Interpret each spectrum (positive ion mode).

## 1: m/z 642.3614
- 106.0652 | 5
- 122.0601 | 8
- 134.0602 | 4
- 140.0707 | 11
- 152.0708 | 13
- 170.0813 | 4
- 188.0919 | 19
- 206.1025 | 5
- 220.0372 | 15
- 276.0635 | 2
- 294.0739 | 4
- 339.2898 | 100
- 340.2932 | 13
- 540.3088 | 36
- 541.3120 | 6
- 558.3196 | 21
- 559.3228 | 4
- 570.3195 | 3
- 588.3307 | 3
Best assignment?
Small ions: 152.0708 C8H10NO2+, 140.0707 C7H10NO2+, 122.0601 C7H8NO+. Eluted at 7.2 min.

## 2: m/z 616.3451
- 106.0653 | 4 "C7H8N+"
- 122.0603 | 7 "C7H8NO+"
- 123.0808 | 4
- 134.0604 | 4
- 140.0708 | 8 "C7H10NO2+"
- 152.0708 | 12 "C8H10NO2+"
- 170.0814 | 3
- 188.0920 | 17 "C8H14NO4+"
- 206.1026 | 4
- 220.0373 | 11 "C7H11NO5P+"
- 250.0484 | 3
- 294.0748 | 4
- 313.2741 | 100 "C19H37O3+"
- 314.2776 | 9
- 514.2934 | 31 "C26H45NO7P+"
- 515.2964 | 6
- 532.3041 | 19 "C26H47NO8P+ loss of CH8O4"
- 533.3055 | 4
- 544.3033 | 3
What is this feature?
Ion C27H55NO12P+, likely [M+H]+ of C27H54NO12P; structure open. Class: Glycerophospholipids. Estimated probability 0.90. Eluted at 7.1 min.
Structure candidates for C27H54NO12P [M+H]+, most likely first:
  CCCCCCCCCCCCCCCC(=O)OCC(O)COP(=O)(O)OCCNCC1(O)OCC(O)C(O)C1O, p=0.41
  CCCCCCCCCCCCCCCC(=O)OC(CO)COP(=O)(O)OCCNCC1(O)OCC(O)C(O)C1O, p=0.13
  something else, p=0.46

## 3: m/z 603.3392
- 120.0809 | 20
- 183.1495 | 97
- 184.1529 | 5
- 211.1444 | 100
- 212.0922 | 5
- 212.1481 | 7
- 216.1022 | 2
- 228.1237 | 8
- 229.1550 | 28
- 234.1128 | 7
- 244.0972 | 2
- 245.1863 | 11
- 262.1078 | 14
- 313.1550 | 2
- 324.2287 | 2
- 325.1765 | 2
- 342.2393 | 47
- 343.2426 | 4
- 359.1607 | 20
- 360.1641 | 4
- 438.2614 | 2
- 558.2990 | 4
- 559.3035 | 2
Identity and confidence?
Tentative formulas, best first: C31H47N4O8+, score 0.12. Eluted at 5.0 min.

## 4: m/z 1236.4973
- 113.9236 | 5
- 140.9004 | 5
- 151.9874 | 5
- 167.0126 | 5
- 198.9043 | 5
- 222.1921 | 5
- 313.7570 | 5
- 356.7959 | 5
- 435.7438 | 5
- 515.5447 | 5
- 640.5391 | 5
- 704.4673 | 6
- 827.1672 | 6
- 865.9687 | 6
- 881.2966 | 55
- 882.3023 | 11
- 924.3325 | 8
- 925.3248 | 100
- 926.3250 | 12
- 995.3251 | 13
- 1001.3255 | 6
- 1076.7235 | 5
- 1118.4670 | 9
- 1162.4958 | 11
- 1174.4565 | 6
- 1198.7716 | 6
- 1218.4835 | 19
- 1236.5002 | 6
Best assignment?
Neutral losses: H2O to 1218.4835, C2H2O3 to 1162.4958. Eluted at 5.8 min.

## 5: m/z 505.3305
- 107.0163 | 3
- 114.0373 | 6 "C5H8NS+"
- 115.0213 | 9 "C5H7OS+"
- 123.0807 | 3
- 132.0478 | 4 "C5H10NOS+"
- 133.0319 | 15 "C5H9O2S+"
- 150.0585 | 10 "C5H12NO2S+"
- 160.0429 | 9 "C6H10NO2S+"
- 178.0536 | 2
- 179.0374 | 37 "C6H11O4S+"
- 191.0487 | 6
- 239.2373 | 3
- 256.2638 | 100 "C16H34NO+"
- 257.2672 | 8
- 298.2743 | 8 "C18H36NO2+"
- 312.2359 | 4
- 316.2671 | 3
- 371.2619 | 4 "C21H39O3S+"
- 388.2884 | 15 "C21H42NO3S+"
- 398.2729 | 19 "C22H40NO3S+"
- 399.2757 | 3
What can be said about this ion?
Ion C25H49N2O6S+, likely [M+H]+ of C25H48N2O6S; structure open. Estimated probability 0.79. Eluted at 7.6 min.
Structure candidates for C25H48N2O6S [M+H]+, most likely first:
  CCCCCCCCCCCCCCCC(=O)NC(CSCC(O)CO)C(=O)NC(C)C(=O)O (in silico), p=0.15
  something else, p=0.85

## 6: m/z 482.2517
- 113.0600 | 2
- 120.0809 | 100
- 121.0843 | 5
- 144.0810 | 4
- 146.0967 | 25 "C10H12N+"
- 166.0866 | 4
- 180.1028 | 2
- 182.1180 | 3
- 190.0865 | 17 "C11H12NO2+"
- 210.0764 | 24 "C10H12NO4+"
- 222.1282 | 4
- 226.1078 | 32 "C11H16NO4+"
- 227.1116 | 3
- 229.1551 | 45
- 230.1588 | 3
- 265.1545 | 2
- 279.1704 | 3
- 291.1709 | 5
- 293.1653 | 26
- 294.1688 | 3
- 295.1661 | 3
- 321.1604 | 2
- 323.1607 | 48
- 324.1646 | 5
- 337.1552 | 35
- 338.1586 | 5
- 351.1556 | 14
- 362.1390 | 4
What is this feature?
Ion formula probably C28H36NO6+. A better scan would help confirm this. Estimated probability 0.70. Eluted at 5.0 min.

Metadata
Organism: Bradyrhizobium sp. CF659
Acquired on: Q Exactive
Sample metadata: strain: Bradyrhizobium sp. CF659; material: culture supernatant; method: C18 reverse phase, positive mode, Q Exactive; medium: R2A; extract: methanol-water (1:1)
Project: Populus trees 153 microbial isolates
